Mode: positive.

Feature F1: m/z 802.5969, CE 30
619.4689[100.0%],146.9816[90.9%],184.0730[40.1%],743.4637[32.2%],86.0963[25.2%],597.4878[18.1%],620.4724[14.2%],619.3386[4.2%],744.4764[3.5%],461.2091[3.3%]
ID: A weak lead: PC 36:2;O, C44H84NO9P, [M+H]+. The call may need more than this one scan. The spectrum may be mixed. Retention 519 s.
Peak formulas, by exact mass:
- 619.4689 C34H68O7P+
- 184.0730 C5H15NO4P+
- 86.0963 C5H12N+

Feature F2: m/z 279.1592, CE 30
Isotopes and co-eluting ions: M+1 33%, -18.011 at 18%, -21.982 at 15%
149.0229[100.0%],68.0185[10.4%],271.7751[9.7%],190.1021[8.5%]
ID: Best ion formula, uncertain: C16H23O4+. Class: Benzene and substituted derivatives. Retention 518 s.
Possible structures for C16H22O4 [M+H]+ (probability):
- Dibutyl phthalate, CCCCOC(=O)c1ccccc1C(=O)OCCCC (0.26)
- Diisobutyl phthalate, CC(C)COC(=O)c1ccccc1C(=O)OCC(C)C (0.05)
- Octyl hydrogen phthalate, CCCCCCCCOC(=O)c1ccccc1C(=O)O (0.04)
- none of these (0.65)
Peak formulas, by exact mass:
- 149.0229 C8H5O3+

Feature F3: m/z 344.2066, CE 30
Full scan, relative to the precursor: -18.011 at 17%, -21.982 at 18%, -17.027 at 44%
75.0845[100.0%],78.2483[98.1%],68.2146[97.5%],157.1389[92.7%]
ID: Best ion formula, uncertain: C17H30NO6+. Another ion of the same compound would help confirm this. Some main peaks are unassigned, so the spectrum may be mixed. Retention 519 s.

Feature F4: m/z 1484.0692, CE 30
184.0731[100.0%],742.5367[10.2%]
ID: Best ion formula, uncertain: C82H153N2O16P2+. Retention 518 s.
Peak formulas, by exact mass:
- 184.0731 C5H15NO4P+

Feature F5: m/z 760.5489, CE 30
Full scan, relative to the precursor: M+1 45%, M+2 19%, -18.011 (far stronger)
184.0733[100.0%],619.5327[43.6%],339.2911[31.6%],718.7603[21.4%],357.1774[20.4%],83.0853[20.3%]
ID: Best ion formula, uncertain: C41H79NO9P+. Retention 519 s.
Peak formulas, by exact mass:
- 339.2911 C24H37N+•
- 184.0733 C5H15NO4P+
- 83.0853 C6H11+

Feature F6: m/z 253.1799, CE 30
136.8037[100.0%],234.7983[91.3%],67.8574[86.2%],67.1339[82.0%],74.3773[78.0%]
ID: Best ion formula, uncertain: C15H25O3+. This scan alone may not settle the call. Some main peaks are unassigned, so the spectrum may be mixed. Retention 519 s.

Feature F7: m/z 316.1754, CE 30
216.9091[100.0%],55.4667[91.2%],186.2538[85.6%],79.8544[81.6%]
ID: Ion formula C15H26NO6+; adduct and structure open. This scan alone may not settle the call. Some main peaks are unassigned, so the spectrum may be mixed. The spectrum may be mixed. Retention 519 s.

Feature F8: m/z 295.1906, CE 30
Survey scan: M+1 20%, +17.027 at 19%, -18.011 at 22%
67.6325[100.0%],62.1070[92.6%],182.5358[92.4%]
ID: Best ion formula, uncertain: C17H27O4+. This scan alone may not settle the call. Some main peaks are unassigned, so the spectrum may be mixed. Retention 519 s.

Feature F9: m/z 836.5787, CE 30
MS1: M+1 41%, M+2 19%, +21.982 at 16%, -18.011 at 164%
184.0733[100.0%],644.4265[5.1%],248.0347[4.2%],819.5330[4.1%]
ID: Ion C47H83NO9P+, likely [M+H]+ of C47H82NO9P; structure open. Class: Glycerophospholipids. Retention 519 s.
Peak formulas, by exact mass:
- 644.4265 C34H63NO8P+
- 184.0733 C5H15NO4P+

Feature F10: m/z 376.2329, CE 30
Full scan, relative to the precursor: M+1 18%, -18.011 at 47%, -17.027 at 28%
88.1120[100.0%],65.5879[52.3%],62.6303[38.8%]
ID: Best ion formula, uncertain: C18H34NO7+. This scan alone may not settle the call. Retention 519 s.
Peak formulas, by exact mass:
- 88.1120 C5H14N+

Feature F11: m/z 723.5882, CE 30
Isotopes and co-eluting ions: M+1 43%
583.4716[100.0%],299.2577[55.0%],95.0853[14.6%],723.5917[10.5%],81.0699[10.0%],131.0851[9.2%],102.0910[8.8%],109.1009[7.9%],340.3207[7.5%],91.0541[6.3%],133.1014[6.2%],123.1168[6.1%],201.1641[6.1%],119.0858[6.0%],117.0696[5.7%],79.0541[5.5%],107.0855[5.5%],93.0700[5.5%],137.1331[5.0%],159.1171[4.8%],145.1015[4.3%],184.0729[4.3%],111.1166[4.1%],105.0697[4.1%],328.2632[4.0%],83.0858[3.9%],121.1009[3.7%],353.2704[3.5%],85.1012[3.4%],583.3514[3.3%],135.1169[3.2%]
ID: Best ion formula, uncertain: C42H79N2O7+. This scan alone may not settle the call. Retention 518 s.

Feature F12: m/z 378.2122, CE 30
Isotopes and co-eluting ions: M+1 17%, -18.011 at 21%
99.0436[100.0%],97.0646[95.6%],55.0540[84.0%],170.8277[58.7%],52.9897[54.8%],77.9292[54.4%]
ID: Ion C17H32NO8+, likely [M+NH4]+ of C17H28O8; structure open. This scan alone may not settle the call. Retention 520 s.
Possible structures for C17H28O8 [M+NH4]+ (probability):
- C(OCC(COCC1CO1)(COCC1CO1)COCC1CO1)C1CO1 (0.34)
- CCC(=O)OCC(COC(=O)CC)(COC(=O)CC)COC(=O)CC (0.05)
- none of these (0.61)
Peak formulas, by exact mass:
- 99.0436 C5H7O2+
- 97.0646 C6H9O+
- 55.0540 C4H7+

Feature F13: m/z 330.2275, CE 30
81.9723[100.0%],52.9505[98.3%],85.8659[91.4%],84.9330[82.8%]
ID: Best ion formula, uncertain: C17H32NO5+. This scan alone may not settle the call. Some main peaks are unassigned, so the spectrum may be mixed. The spectrum may be mixed. Retention 518 s.

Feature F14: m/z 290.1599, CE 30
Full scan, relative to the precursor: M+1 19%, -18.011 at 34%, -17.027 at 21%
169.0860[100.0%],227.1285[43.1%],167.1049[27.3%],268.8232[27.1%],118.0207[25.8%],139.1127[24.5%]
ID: Ion formula C13H24NO6+; adduct and structure open. This scan alone may not settle the call. Retention 518 s.

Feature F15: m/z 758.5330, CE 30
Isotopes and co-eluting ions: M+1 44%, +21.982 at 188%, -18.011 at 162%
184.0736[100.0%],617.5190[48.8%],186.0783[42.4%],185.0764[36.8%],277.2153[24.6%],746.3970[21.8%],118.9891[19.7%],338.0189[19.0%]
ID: Best ion formula, uncertain: C41H77NO9P+. Another ion of the same compound would help confirm this. Retention 518 s.

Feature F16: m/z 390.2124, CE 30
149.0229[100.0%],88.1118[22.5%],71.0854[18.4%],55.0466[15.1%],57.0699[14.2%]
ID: Low-mass fragments fit 88.1118 C5H14N+, 71.0854 C5H11+, 57.0699 C4H9+. Formula: undetermined. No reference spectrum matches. The spectrum may be mixed. Retention 519 s.

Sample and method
Species: Caenorhabditis elegans
Acquired on: Thermo Orbitrap ID-X Tribrid
Time: day 1 adult
Medium: NGM plates with OP50, 51 mM NaCl
Material: whole worms (day 1 adults)
Genotype: wild type
Method: positive mode lipidomics, C18
Run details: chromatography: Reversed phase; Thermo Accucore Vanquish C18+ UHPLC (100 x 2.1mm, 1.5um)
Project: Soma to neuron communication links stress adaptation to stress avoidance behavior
